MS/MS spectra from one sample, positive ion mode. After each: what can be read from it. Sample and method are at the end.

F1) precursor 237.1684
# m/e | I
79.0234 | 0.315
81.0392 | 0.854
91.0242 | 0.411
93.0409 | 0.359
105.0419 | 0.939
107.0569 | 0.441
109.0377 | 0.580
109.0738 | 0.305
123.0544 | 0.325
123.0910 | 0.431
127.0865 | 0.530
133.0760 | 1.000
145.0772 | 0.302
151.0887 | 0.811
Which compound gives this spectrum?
Low-mass fragments fit 123.0910 C7H11N2+. No confident formula. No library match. Eluted at 3.3 min.

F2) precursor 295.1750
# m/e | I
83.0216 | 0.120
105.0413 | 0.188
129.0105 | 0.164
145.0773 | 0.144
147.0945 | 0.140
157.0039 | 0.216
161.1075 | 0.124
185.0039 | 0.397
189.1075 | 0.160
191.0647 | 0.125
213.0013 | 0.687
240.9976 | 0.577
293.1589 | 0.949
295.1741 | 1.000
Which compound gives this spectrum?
Low-mass fragments fit 161.1075 C10H13N2+. No confident formula. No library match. Eluted at 3.6 min.

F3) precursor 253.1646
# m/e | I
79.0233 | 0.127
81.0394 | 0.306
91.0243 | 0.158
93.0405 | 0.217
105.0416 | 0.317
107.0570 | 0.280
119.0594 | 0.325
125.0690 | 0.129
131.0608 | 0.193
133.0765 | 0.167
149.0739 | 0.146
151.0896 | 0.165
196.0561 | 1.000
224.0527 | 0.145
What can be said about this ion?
Low-mass fragments fit 133.0765 C8H9N2+. No confident formula. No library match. Eluted at 3.9 min.

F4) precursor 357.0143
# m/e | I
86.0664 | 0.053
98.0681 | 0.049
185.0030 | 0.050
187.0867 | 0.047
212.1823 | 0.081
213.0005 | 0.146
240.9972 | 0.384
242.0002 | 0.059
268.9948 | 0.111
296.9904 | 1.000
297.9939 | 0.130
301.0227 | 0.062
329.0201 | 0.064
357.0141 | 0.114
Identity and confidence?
No confident formula. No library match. Eluted at 3.6 min.

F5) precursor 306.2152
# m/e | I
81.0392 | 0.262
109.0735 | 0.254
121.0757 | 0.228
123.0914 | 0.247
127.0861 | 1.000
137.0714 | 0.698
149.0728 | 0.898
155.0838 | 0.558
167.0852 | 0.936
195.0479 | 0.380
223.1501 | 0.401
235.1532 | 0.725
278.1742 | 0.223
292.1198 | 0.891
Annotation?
Low-mass fragments fit 123.0914 C7H11N2+. No confident formula. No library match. Eluted at 3.2 min.

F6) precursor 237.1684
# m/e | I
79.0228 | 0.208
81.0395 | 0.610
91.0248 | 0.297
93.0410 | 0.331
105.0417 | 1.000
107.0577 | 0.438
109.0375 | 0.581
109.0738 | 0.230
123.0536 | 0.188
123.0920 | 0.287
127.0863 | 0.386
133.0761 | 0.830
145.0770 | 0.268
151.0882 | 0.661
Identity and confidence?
No confident formula. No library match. Eluted at 3.3 min.

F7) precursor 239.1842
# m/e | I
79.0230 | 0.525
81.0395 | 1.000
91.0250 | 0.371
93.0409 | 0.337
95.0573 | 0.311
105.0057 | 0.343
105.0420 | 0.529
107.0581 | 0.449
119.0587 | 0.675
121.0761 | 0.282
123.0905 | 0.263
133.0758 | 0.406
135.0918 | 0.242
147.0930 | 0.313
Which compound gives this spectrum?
No confident formula. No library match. Eluted at 3.8 min.

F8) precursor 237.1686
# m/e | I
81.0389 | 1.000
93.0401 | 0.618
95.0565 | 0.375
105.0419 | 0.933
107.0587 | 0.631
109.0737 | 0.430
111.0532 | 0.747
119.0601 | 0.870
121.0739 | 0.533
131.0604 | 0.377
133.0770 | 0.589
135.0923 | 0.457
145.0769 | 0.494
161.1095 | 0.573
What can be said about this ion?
No confident formula. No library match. Eluted at 4.2 min.

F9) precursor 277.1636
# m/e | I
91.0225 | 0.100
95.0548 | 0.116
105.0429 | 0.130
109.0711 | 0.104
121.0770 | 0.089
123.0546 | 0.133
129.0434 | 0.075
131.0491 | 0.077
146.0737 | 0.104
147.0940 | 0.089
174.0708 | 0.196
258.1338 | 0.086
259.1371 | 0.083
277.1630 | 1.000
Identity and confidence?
No confident formula. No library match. Eluted at 3.9 min.

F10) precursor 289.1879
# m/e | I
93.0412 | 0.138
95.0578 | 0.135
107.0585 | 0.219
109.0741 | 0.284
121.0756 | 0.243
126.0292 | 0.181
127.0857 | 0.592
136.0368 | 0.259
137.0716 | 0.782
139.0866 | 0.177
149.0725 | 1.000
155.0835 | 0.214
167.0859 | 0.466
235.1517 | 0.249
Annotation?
Low-mass fragments fit 139.0866 C7H11N2O+, 121.0756 C7H9N2+. No confident formula. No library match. Eluted at 3.2 min.

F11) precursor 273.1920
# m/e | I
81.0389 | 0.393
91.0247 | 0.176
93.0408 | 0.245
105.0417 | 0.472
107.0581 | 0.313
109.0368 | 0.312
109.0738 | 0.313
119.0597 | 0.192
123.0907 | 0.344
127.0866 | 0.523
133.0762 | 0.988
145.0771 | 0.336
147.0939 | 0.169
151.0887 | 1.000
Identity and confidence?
No confident formula. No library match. Eluted at 3.3 min.

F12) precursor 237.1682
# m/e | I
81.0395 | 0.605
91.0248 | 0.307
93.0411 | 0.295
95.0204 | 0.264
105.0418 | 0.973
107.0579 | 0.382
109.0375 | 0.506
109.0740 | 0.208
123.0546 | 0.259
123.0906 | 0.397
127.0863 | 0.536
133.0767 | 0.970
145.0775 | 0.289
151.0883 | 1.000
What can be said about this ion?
No confident formula. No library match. Eluted at 3.3 min.

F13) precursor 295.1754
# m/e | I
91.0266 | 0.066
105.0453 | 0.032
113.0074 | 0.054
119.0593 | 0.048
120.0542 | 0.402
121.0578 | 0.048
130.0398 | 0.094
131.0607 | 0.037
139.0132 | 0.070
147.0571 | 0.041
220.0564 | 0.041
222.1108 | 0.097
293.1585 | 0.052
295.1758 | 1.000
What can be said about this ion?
Low-mass fragments fit 139.0132 C5H3N2O3+, 131.0607 C8H7N2+. No confident formula. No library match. Eluted at 3.5 min.

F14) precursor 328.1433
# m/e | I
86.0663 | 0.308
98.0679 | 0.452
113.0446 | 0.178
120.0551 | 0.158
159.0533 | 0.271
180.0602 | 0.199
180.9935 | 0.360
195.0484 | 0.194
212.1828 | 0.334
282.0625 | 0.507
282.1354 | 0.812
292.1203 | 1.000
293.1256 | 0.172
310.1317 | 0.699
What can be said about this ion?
Mass differences fit H2O to 310.1317, 2 H2O to 292.1203. Low-mass fragments fit 120.0551 C6H6N3+. No confident formula. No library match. Eluted at 3.2 min.

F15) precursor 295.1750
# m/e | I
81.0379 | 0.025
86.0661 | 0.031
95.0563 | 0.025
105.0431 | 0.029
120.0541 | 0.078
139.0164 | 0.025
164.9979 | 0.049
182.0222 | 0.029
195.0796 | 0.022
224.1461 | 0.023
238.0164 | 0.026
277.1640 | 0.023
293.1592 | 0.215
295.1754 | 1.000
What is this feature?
Mass differences fit H2O to 277.1640. No confident formula. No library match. Eluted at 3.4 min.

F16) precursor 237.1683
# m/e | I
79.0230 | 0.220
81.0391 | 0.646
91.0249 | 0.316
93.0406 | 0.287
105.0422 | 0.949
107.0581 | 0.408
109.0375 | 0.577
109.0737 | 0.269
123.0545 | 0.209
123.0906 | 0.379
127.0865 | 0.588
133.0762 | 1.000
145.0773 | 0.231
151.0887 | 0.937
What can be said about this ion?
No confident formula. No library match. Eluted at 3.3 min.

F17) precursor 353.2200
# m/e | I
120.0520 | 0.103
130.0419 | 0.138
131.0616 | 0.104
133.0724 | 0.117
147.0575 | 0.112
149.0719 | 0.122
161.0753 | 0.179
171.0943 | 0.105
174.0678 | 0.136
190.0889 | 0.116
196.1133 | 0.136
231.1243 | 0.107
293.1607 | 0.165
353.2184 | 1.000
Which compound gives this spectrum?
Ion formula probably C20H30N2NaO2+. This scan alone may not settle the call. Eluted at 3.8 min.

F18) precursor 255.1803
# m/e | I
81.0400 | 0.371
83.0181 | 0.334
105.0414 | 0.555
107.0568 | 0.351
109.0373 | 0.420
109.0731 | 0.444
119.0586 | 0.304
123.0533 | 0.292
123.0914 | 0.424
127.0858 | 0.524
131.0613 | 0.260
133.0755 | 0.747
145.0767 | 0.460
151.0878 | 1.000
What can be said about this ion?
Low-mass fragments fit 123.0914 C7H11N2+. No confident formula. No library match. Eluted at 4.4 min.

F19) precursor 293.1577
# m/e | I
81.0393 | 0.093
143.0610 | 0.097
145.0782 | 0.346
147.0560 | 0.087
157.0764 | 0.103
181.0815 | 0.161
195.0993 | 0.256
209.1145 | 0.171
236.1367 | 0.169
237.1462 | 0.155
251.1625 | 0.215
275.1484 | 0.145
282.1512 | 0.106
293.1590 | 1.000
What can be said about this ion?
No confident formula. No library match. Eluted at 3.9 min.

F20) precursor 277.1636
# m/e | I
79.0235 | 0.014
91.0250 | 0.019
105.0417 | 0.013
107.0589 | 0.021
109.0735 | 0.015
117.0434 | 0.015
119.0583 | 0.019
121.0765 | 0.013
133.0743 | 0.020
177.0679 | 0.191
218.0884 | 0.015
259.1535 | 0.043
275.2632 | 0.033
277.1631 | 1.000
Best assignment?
Mass differences fit H2O to 259.1535. Low-mass fragments fit 121.0765 C7H9N2+. Formula candidates: C12H22N4NaO2+ 0.08. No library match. Eluted at 4.3 min.

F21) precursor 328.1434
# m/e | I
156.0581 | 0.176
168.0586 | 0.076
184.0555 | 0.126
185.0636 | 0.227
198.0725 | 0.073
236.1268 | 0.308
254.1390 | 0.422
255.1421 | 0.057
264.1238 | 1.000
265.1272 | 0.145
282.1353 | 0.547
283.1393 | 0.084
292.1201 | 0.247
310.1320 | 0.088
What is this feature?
Formula candidates: C15H23ClN3O3+ 0.23; C14H23N3O4P+ 0.10. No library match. Eluted at 3.3 min.

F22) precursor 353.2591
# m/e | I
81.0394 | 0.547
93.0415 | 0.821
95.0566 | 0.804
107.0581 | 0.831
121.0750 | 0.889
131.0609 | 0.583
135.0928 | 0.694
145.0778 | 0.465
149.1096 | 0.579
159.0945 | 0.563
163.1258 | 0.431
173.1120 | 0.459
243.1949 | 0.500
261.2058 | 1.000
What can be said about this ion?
No confident formula. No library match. Eluted at 4.8 min.

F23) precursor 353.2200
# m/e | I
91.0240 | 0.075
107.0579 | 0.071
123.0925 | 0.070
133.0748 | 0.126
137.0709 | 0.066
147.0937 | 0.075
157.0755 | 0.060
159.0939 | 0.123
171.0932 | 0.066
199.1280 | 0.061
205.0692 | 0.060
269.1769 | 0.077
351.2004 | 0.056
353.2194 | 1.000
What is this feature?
Ion formula probably C20H30N2NaO2+. This scan alone may not settle the call. Eluted at 4.0 min.

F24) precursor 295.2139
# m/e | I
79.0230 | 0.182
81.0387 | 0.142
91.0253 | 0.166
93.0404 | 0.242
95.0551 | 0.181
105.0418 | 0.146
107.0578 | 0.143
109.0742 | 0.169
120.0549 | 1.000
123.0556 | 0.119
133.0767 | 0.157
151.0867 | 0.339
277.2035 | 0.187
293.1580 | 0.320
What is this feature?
Mass differences fit H2O to 277.2035. Low-mass fragments fit 151.0867 C8H11N2O+, 123.0556 C6H7N2O+, 120.0549 C6H6N3+. No confident formula. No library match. Eluted at 4.2 min.

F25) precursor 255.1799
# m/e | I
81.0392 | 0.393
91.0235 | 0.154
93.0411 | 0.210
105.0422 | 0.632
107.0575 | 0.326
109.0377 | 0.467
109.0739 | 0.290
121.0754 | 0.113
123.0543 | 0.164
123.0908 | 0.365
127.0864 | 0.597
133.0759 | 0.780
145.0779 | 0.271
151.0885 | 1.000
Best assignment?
Low-mass fragments fit 121.0754 C7H9N2+. No confident formula. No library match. Eluted at 3.3 min.

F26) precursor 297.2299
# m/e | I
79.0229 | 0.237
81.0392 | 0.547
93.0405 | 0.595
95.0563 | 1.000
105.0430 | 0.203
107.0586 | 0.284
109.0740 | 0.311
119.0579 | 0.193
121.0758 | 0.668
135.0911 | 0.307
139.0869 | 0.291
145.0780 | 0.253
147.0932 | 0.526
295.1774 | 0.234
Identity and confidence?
Low-mass fragments fit 139.0869 C7H11N2O+, 135.0911 C8H11N2+, 121.0758 C7H9N2+. No confident formula. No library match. Eluted at 4.3 min.

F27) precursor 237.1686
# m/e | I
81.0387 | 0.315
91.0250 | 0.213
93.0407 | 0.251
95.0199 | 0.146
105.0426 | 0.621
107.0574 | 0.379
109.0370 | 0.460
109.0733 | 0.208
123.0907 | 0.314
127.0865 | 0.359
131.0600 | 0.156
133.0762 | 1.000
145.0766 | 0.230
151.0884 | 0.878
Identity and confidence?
No confident formula. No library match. Eluted at 4.3 min.

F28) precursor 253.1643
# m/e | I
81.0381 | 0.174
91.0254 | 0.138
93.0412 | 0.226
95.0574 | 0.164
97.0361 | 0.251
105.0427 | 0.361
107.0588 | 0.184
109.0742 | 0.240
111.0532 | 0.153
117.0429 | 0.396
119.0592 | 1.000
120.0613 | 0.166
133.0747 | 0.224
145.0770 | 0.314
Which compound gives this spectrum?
No confident formula. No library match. Eluted at 3.5 min.

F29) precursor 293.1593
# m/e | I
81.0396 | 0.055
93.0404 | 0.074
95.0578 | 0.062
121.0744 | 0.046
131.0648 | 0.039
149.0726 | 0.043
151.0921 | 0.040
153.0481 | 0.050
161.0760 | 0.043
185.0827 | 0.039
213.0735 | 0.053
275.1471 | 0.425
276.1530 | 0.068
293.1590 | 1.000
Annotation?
Mass differences fit H2O to 275.1471. Formula candidates: C12H22N4NaO3+ 0.09. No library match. Eluted at 3.9 min.

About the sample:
Organism listed for the study: Several mushrooms species
MS platform: impact HD
Setting: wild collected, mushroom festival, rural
Extract: methanol
Material: mushroom fruiting body tissue
Data set: Mount Pisgah Mushrooms 2019 Samples
MassIVE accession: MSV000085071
